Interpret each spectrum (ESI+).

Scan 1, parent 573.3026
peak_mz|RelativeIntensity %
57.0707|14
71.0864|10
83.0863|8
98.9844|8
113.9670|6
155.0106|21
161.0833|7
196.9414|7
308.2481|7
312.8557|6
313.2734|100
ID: Composition C25H50O12P+; not identified further. Observed at 302 s.

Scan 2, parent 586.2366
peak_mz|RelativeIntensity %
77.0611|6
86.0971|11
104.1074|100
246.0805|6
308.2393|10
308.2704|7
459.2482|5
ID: By mass alone: 104.1074 C5H14NO+, 86.0971 C5H12N+. Observed at 312 s.

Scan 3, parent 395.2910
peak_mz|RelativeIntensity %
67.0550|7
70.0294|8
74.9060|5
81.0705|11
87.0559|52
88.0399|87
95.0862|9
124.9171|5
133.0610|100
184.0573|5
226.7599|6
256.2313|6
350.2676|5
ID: Tentatively the lipid FA 18:2 amide of asparagine (C22H38N2O4, [M+H]+). Estimated probability 0.68. Observed at 324 s.
Peaks:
- 67.0550 C5H7+
- 70.0294 C3H4NO+
- 81.0705 C6H9+
- 87.0559 C3H7N2O+
- 88.0399 C3H6NO2+
- 95.0862 C7H11+
- 133.0610 C4H9N2O3+

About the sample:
Source given for the study: Homo sapiens
Instrument: Q Exactive
This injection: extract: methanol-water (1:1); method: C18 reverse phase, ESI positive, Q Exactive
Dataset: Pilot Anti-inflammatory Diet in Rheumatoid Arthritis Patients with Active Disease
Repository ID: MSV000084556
